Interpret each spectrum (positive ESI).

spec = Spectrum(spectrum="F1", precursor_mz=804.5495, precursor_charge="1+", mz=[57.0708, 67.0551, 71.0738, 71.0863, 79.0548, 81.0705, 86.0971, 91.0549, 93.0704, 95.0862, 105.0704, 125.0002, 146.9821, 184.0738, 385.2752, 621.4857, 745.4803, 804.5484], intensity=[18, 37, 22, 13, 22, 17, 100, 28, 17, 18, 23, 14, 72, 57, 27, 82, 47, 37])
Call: Likely formula C44H80NO8P ([M+Na]+, ion C44H80NNaO8P+). Likely class: Glycerophospholipids. Retention 4.6 min.
Peak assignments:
57.0708: C4H9+
67.0551: C5H7+
71.0863: C5H11+
79.0548: C6H7+
81.0705: C6H9+
86.0971: C5H12N+
91.0549: C7H7+
93.0704: C7H9+
95.0862: C7H11+
105.0704: C8H9+
146.9821: C2H5NaO4P+
385.2752: C25H37O3+
745.4803: C41H71NaO8P+
804.5484: C44H80NNaO8P+ (precursor)

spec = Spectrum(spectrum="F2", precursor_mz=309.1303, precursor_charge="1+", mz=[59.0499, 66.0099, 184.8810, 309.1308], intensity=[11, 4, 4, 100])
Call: Best ion formula, uncertain: C14H22NaO6+. A better scan would help confirm this. Retention 4.7 min.
Peak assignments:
59.0499: C3H7O+
66.0099: C4H2O+•
309.1308: C14H22NaO6+ (precursor)

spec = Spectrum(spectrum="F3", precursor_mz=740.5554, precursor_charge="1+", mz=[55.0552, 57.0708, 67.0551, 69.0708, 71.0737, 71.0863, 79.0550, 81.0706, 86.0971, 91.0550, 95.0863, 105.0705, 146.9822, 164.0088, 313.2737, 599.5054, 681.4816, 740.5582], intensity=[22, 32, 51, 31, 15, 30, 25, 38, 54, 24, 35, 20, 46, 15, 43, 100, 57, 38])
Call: Likely formula C40H80NO7P ([M+Na]+, ion C40H80NNaO7P+). Likely class: Glycerophospholipids. Retention 4.9 min.
Peak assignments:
55.0552: C4H7+
57.0708: C4H9+
67.0551: C5H7+
69.0708: C5H9+
71.0863: C5H11+
79.0550: C6H7+
81.0706: C6H9+
86.0971: C5H12N+
91.0550: C7H7+
95.0863: C7H11+
105.0705: C8H9+
146.9822: C2H5NaO4P+
164.0088: C2H8NNaO4P+
740.5582: C40H80NNaO7P+ (precursor)

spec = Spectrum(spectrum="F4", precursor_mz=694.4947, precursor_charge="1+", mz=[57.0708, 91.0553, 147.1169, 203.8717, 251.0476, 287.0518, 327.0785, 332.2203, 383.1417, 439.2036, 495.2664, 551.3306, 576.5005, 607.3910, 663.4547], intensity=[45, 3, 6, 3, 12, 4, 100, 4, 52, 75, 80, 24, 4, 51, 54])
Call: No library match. No confident formula. Neutral losses: CH5N to 663.4547. Low-mass fragments fit 147.1169 C11H15+, 57.0708 C4H9+. Retention 5.1 min.

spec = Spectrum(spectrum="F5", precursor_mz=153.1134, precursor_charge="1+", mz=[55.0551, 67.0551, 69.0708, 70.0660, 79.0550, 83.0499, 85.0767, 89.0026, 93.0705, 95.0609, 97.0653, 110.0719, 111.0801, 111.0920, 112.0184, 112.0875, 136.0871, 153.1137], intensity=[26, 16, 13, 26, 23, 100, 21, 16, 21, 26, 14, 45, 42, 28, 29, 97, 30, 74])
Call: The ion is C7H13N4+. Retention 5.3 min.
Peak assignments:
55.0551: C4H7+
67.0551: C5H7+
69.0708: C5H9+
70.0660: C4H8N+
85.0767: C4H9N2+
95.0609: C5H7N2+
110.0719: C5H8N3+
111.0920: C6H11N2+
112.0875: C5H10N3+
136.0871: C7H10N3+
153.1137: C7H13N4+ (precursor)

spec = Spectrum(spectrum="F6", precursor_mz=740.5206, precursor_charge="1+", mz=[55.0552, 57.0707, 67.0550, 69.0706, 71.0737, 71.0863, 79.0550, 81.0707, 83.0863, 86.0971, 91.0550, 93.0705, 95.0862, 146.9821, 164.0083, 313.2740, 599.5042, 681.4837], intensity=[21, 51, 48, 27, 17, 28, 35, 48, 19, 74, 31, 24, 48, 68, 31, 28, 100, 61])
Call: Probably PE 36:4, C41H74NO8P, as [M+H]+. Retention 5.5 min.
Peak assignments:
55.0552: C4H7+
57.0707: C4H9+
67.0550: C5H7+
69.0706: C5H9+
71.0863: C5H11+
79.0550: C6H7+
81.0707: C6H9+
83.0863: C6H11+
86.0971: C5H12N+
91.0550: C7H7+
93.0705: C7H9+
95.0862: C7H11+
313.2740: C19H37O3+
599.5042: C39H67O4+

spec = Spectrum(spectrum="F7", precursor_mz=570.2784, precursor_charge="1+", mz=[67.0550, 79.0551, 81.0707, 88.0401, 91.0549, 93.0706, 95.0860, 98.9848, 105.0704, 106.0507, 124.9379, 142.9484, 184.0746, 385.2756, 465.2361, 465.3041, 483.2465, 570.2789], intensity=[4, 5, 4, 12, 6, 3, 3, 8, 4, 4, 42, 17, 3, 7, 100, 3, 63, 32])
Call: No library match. No confident formula. Low-mass fragments fit 91.0549 C7H7+, 88.0401 C3H6NO2+. Retention 5.6 min.

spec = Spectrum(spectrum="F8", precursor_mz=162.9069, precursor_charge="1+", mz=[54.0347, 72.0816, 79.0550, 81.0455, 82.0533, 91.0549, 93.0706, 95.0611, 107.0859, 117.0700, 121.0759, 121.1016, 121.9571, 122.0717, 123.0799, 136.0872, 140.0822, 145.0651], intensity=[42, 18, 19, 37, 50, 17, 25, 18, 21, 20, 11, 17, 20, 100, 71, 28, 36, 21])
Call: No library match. No confident formula. Retention 5.6 min.

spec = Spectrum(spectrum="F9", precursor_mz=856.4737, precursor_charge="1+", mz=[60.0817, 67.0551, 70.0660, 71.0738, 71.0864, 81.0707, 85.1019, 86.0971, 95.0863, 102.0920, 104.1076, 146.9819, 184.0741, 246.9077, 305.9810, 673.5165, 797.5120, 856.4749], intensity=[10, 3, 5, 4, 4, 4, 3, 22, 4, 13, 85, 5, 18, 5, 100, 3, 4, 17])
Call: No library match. No confident formula. Low-mass fragments fit 104.1076 C5H14NO+, 102.0920 C5H12NO+, 86.0971 C5H12N+, 60.0817 C3H10N+. Possible markers: 104.1076 (choline). Retention 5.7 min.

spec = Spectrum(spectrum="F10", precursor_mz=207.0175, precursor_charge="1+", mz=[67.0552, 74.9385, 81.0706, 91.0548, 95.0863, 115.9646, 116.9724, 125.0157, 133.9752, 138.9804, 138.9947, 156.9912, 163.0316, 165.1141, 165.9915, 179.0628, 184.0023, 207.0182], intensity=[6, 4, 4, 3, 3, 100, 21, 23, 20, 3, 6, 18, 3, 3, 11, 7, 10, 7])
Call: Likely inorganic or metal-containing ion. A better scan would help confirm this. Retention 5.8 min.

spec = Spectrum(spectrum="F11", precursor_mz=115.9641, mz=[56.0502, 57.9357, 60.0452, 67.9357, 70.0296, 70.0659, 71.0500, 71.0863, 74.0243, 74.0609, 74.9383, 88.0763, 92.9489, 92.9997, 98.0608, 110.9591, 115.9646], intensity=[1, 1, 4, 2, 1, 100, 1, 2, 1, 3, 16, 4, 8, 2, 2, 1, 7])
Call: Likely nickel adduct ion: NiC2H4NO+. A better scan would help confirm this. Retention 5.8 min.

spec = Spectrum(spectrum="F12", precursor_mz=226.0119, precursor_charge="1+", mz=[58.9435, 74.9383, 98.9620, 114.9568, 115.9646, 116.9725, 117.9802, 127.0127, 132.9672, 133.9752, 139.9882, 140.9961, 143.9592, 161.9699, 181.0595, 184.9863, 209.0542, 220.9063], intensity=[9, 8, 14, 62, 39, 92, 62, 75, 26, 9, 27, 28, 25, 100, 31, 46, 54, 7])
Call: Likely inorganic or metal-containing ion. Retention 5.9 min.

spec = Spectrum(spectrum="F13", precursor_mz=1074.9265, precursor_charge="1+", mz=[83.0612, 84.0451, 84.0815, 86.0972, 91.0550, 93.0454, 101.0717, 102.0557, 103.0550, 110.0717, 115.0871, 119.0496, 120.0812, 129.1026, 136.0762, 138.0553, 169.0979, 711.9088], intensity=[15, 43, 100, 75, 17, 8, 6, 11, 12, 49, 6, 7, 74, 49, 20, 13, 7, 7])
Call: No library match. No confident formula. Low-mass fragments fit 169.0979 C8H13N2O2+, 136.0762 C8H10NO+, 120.0812 C8H10N+, 115.0871 C5H11N2O+, 110.0717 C5H8N3+, 103.0550 C8H7+, 102.0557 C4H8NO2+, 101.0717 C4H9N2O+, 93.0454 C5H5N2+, 91.0550 C7H7+, 86.0972 C5H12N+, 84.0815 C5H10N+, 84.0451 C4H6NO+, 83.0612 C4H7N2+. Possible markers: 136.0762 (tyrosine immonium), 120.0812 (phenylalanine immonium), 110.0717 (histidine immonium). Retention 6.0 min.

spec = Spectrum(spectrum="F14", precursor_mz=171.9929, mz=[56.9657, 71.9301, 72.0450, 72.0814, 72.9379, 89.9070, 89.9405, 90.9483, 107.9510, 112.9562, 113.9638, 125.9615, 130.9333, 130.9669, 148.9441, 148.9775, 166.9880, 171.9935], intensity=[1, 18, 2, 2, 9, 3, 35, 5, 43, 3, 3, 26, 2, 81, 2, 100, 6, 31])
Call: Likely inorganic or metal-containing ion. Retention 6.0 min.

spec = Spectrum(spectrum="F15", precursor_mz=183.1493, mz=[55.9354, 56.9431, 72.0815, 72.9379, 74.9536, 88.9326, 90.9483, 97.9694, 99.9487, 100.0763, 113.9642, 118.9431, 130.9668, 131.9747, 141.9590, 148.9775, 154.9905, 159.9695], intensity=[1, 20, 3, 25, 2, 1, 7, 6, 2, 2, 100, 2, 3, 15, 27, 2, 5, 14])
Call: Likely inorganic or metal-containing ion. Retention 6.2 min.

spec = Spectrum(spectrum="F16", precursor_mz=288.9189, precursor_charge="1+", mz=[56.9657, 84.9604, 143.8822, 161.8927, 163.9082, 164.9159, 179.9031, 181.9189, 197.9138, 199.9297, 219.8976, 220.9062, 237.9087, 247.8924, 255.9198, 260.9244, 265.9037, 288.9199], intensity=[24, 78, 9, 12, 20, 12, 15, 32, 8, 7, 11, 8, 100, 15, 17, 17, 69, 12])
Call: Likely inorganic or metal-containing ion. Retention 6.2 min.

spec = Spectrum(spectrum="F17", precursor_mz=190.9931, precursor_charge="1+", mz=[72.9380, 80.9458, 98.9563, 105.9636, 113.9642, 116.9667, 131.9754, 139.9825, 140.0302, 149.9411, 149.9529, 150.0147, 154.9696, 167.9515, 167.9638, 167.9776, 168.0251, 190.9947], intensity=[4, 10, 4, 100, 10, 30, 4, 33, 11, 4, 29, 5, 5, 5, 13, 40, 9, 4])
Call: Likely inorganic or metal-containing ion. Retention 6.3 min.

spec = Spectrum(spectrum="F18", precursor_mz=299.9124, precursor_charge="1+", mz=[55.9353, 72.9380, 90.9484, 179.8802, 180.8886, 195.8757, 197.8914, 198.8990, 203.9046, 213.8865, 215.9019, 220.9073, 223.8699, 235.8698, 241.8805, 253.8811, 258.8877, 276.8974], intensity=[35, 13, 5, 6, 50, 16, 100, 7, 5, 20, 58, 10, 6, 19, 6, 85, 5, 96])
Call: Likely inorganic or metal-containing ion. Retention 6.4 min.

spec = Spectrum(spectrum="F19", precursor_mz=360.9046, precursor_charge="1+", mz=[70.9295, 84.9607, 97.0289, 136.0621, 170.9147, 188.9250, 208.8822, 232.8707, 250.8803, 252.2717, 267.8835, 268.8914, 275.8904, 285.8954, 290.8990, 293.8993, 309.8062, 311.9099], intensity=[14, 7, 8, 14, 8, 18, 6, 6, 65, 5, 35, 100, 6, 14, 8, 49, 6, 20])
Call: Likely inorganic or metal-containing ion. Retention 6.5 min.

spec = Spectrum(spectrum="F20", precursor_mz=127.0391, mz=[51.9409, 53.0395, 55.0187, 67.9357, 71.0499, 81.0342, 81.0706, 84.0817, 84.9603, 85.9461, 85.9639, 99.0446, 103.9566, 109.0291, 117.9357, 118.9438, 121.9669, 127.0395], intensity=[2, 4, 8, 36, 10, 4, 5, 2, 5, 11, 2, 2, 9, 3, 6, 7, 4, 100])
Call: The ion is C6H7O3+. Retention 6.5 min.

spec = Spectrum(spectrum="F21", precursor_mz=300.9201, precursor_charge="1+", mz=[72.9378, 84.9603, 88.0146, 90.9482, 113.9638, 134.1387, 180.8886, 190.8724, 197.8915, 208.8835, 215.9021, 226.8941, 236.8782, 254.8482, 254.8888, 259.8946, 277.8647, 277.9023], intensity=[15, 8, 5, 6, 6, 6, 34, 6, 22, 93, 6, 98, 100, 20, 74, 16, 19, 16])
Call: Likely inorganic or metal-containing ion. Retention 6.7 min.

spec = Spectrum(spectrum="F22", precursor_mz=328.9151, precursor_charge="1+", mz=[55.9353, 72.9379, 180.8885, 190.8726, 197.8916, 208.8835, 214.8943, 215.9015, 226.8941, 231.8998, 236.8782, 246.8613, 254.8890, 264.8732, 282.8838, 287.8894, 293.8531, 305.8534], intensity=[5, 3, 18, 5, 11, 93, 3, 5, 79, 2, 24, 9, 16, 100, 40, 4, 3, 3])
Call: Likely inorganic or metal-containing ion. Retention 6.8 min.

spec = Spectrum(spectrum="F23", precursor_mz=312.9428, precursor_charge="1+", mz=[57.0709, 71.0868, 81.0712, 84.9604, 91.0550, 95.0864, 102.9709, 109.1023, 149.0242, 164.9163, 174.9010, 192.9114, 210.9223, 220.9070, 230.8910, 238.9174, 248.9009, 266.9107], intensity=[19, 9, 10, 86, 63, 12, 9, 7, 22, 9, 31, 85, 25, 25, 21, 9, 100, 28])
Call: Likely inorganic or metal-containing ion. Retention 6.8 min.

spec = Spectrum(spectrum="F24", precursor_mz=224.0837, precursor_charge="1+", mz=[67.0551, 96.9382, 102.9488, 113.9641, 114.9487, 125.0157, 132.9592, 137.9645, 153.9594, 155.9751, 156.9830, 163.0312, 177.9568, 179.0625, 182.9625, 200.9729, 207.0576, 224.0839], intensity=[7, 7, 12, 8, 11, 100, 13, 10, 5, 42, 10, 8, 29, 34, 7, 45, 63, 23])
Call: The ion is C12H15ClNO+. Likely class: Benzene and substituted derivatives. A better scan would help confirm this. Retention 7.0 min.
Peak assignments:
67.0551: C5H7+
125.0157: C7H6Cl+
163.0312: C10H8Cl+
179.0625: C11H12Cl+
207.0576: C12H12ClO+
224.0839: C12H15ClNO+ (precursor)

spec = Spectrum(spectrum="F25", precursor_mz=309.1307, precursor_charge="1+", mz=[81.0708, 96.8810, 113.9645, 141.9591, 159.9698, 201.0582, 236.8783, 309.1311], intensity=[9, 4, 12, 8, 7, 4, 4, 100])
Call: Best ion formula, uncertain: C14H22NaO6+. Another ion of the same compound would help confirm this. Retention 7.3 min.

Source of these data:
Source: Mus musculus
Instrument: Q Exactive Plus
Latitude and longitude as deposited: 35.19 N, 97.44 W
Extract: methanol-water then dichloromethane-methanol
Treatment: influenza A virus infection
Material: lung tissue
Method: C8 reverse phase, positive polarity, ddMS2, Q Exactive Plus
Health: influenza
Title: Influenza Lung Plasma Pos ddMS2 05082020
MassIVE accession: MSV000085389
